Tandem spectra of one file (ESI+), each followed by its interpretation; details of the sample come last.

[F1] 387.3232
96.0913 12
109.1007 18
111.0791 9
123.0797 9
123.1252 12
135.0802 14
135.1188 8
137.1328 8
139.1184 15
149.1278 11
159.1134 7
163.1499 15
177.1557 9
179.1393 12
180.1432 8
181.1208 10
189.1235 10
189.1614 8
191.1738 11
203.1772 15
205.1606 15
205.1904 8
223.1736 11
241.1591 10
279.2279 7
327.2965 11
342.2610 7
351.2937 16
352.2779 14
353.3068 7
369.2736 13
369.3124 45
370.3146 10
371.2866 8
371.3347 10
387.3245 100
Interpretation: Neutral losses: H2O to 369.3124. By mass alone: 137.1328 C10H17+, 109.1007 C8H13+. No confident formula. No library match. It comes off at 619 s.

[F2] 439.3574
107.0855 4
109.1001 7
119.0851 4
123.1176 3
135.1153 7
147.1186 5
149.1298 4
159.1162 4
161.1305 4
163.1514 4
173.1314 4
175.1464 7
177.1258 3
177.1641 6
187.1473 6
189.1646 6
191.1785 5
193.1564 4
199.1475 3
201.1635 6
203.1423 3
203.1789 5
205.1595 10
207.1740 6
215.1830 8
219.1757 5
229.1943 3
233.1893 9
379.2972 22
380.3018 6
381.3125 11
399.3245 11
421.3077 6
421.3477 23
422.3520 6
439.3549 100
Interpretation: The ion is C30H47O2+. It comes off at 620 s.

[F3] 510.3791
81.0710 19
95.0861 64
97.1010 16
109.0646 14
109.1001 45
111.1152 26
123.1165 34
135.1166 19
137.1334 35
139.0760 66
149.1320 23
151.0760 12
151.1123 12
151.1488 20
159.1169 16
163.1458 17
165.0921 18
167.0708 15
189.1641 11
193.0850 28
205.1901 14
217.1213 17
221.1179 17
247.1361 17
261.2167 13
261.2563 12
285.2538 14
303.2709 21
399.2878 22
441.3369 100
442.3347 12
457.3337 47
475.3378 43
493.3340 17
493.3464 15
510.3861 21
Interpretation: C29H52NO6+; most likely C29H48O6 as [M+NH4]+. No structure assigned. (p = 0.94). It comes off at 622 s.
Peaks: 95.0861: C7H11+; 97.1010: C7H13+; 109.0646: C7H9O+; 137.1334: C10H17+; 139.0760: C8H11O2+; 151.0760: C9H11O2+; 151.1123: C10H15O+; 151.1488: C11H19+; 159.1169: C12H15+; 167.0708: C9H11O3+; 189.1641: C14H21+; 193.0850: C11H13O3+; 217.1213: C14H17O2+; 221.1179: C13H17O3+; 247.1361: C18H17N+•; 261.2563: C19H33+; 399.2878: C26H39O3+; 457.3337: C29H45O4+

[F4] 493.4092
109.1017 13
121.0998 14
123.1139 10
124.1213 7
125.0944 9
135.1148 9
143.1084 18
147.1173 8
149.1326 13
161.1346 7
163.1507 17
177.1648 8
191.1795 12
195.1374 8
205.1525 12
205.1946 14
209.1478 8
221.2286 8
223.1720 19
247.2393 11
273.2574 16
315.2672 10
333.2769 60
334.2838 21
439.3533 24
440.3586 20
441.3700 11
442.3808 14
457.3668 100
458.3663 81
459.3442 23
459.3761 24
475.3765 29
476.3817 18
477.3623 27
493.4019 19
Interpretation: Tentative composition C30H54NO4+. The selected precursor is its M+1 isotope peak. It comes off at 624 s.

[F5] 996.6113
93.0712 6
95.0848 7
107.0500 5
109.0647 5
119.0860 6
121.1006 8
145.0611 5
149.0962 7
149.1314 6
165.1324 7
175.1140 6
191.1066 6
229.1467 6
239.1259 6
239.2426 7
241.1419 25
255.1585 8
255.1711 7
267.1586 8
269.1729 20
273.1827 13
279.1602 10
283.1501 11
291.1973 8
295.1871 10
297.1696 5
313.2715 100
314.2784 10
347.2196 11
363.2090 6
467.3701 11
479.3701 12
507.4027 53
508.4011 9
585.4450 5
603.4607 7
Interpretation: By mass alone: 149.0962 C10H13O+, 119.0860 C9H11+, 107.0500 C7H7O+, 95.0848 C7H11+. No confident formula. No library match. It comes off at 625 s.

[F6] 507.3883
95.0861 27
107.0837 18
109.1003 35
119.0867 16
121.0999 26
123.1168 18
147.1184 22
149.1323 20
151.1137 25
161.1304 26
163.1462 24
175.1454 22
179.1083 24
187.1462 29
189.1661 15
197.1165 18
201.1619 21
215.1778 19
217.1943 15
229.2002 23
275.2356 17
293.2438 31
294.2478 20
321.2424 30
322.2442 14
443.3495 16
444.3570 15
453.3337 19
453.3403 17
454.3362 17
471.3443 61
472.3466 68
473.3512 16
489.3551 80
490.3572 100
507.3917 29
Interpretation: Tentative composition C30H52NO5+. The selected precursor is its M+1 isotope peak. It comes off at 629 s.

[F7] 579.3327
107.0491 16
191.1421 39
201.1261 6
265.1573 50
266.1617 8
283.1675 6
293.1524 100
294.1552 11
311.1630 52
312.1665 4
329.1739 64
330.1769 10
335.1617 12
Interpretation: Tentative composition C35H47O7+. (p = 0.86). It comes off at 635 s.
Peaks: 107.0491: C7H7O+; 191.1421: C13H19O+; 265.1573: C19H21O+; 293.1524: C20H21O2+; 311.1630: C20H23O3+; 329.1739: C20H25O4+

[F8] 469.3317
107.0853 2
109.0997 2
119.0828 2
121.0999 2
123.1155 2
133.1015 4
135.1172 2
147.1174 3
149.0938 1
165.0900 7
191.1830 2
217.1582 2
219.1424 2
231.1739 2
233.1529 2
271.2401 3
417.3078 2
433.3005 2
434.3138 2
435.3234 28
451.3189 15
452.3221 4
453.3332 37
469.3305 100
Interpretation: The ion is C30H45O4+. A better scan would help confirm this. It comes off at 637 s.

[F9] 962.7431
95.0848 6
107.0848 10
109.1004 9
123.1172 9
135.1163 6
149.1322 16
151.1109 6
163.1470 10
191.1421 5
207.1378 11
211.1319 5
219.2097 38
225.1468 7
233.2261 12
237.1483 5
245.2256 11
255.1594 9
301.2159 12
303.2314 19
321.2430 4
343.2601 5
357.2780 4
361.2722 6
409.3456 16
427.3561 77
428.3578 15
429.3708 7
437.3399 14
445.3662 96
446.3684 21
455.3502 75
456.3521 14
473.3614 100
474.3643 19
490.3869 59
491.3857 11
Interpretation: By mass alone: 109.1004 C8H13+, 107.0848 C8H11+, 95.0848 C7H11+. No confident formula. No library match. It comes off at 637 s.

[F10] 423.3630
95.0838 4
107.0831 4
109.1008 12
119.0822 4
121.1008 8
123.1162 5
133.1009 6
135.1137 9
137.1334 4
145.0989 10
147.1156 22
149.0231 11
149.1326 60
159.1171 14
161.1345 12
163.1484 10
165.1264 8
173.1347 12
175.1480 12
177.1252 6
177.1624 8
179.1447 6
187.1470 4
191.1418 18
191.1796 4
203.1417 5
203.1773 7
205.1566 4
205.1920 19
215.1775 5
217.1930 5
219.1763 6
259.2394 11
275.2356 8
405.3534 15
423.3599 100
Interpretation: Tentative composition C30H47O+. (p = 0.56). It comes off at 638 s.
Peaks: 109.1008: C8H13+; 137.1334: C10H17+; 159.1171: C12H15+; 165.1264: C11H17O+; 191.1796: C14H23+; 275.2356: C19H31O+; 405.3534: C30H45+; 423.3599: C30H47O+ (precursor)

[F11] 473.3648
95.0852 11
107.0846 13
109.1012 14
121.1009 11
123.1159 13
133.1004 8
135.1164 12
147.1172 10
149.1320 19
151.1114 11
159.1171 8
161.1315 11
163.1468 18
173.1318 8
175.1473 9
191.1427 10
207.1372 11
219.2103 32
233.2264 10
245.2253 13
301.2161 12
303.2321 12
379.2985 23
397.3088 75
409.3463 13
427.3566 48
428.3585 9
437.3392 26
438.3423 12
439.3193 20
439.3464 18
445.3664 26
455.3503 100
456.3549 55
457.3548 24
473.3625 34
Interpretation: C30H49O4+; most likely C30H48O4 as [M+H]+. No structure assigned. (p = 0.83). It comes off at 638 s.
Peaks: 95.0852: C7H11+; 107.0846: C8H11+; 109.1012: C8H13+; 151.1114: C10H15O+; 159.1171: C12H15+; 173.1318: C13H17+; 191.1427: C13H19O+; 207.1372: C13H19O2+; 219.2103: C16H27+; 233.2264: C17H29+; 245.2253: C18H29+; 301.2161: C20H29O2+; 303.2321: C20H31O2+; 379.2985: C27H39O+; 397.3088: C27H41O2+; 409.3463: C29H45O+; 427.3566: C29H47O2+; 437.3392: C30H45O2+; 439.3193: C29H43O3+; 445.3664: C29H49O3+; 455.3503: C30H47O3+; 473.3625: C30H49O4+ (precursor)
Structure candidates for C30H48O4 [M+H]+, most likely first: 0.19 Wilfolic acid C, CC1C(=O)C(O)CC2C1(C)CCC1C2(C)CCC2(C)C3CC(C)(C(=O)O)CCC3(C)CCC12C; 0.81 other

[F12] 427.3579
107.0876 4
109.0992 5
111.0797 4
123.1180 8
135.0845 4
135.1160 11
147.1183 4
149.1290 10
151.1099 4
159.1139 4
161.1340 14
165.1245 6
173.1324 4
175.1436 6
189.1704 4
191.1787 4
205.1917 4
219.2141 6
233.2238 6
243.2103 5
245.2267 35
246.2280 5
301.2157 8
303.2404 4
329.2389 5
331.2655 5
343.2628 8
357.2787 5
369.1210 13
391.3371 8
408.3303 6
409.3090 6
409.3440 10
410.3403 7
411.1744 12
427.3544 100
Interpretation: The ion is C29H47O2+. It comes off at 642 s.

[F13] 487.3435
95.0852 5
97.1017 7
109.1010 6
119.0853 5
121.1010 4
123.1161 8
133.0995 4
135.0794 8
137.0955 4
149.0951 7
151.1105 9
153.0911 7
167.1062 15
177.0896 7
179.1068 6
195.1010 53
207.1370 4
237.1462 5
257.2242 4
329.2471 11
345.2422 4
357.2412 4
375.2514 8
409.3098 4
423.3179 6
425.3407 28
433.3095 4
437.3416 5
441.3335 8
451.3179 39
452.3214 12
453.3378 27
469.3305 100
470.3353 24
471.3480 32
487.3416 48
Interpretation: C30H47O5+; most likely C30H46O5 as [M+H]+. No structure assigned. (p = 0.83). It comes off at 643 s.
Peaks: 95.0852: C7H11+; 97.1017: C7H13+; 109.1010: C8H13+; 119.0853: C9H11+; 135.0794: C9H11O+; 137.0955: C9H13O+; 149.0951: C10H13O+; 153.0911: C9H13O2+; 167.1062: C10H15O2+; 179.1068: C11H15O2+; 195.1010: C11H15O3+; 207.1370: C13H19O2+; 329.2471: C22H33O2+; 345.2422: C22H33O3+; 357.2412: C23H33O3+; 375.2514: C23H35O4+; 409.3098: C28H41O2+; 425.3407: C29H45O2+; 433.3095: C30H41O2+; 469.3305: C30H45O4+; 487.3416: C30H47O5+ (precursor)

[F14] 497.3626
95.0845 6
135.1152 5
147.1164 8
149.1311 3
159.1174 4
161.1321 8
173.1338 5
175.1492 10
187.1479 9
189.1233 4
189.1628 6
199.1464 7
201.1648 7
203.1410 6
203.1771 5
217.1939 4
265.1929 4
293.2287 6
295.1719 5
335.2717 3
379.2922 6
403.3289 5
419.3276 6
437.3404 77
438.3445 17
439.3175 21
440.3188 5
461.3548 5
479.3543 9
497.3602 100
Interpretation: The ion is C32H49O4+. A better scan would help confirm this. (p = 0.92). It comes off at 643 s.
Peaks: 159.1174: C12H15+; 187.1479: C14H19+; 189.1628: C14H21+; 201.1648: C15H21+; 217.1939: C16H25+; 335.2717: C25H35+; 437.3404: C30H45O2+; 479.3543: C32H47O3+; 497.3602: C32H49O4+ (precursor)

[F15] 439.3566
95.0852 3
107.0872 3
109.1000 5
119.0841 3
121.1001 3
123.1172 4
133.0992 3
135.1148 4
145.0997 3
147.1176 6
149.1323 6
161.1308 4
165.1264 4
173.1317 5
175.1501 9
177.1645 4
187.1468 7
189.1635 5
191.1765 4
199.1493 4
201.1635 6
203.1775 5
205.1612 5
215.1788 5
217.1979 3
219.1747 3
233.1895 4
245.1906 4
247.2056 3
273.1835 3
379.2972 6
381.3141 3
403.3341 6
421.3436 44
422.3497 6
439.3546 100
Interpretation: The ion is C30H47O2+. It comes off at 645 s.

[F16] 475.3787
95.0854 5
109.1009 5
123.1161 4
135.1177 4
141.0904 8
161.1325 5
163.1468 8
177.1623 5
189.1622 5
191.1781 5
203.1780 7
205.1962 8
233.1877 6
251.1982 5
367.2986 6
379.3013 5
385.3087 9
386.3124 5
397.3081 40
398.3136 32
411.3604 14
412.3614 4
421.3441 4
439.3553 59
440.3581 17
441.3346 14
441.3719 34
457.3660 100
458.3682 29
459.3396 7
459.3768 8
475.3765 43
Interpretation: C30H51O4+; most likely C30H50O4 as [M+H]+. No structure assigned. (p = 0.74). It comes off at 646 s.
Peaks: 95.0854: C7H11+; 109.1009: C8H13+; 141.0904: C8H13O2+; 379.3013: C27H39O+; 385.3087: C26H41O2+; 397.3081: C27H41O2+; 411.3604: C29H47O+; 421.3441: C30H45O+; 439.3553: C30H47O2+; 441.3346: C29H45O3+; 457.3660: C30H49O3+; 475.3765: C30H51O4+ (precursor)

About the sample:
Source given for the study: eudicotyledons
MS platform: Maxis II q-TOF
Preparation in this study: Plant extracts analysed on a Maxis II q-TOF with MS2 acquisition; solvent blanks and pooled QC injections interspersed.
Data set: Various plant parts
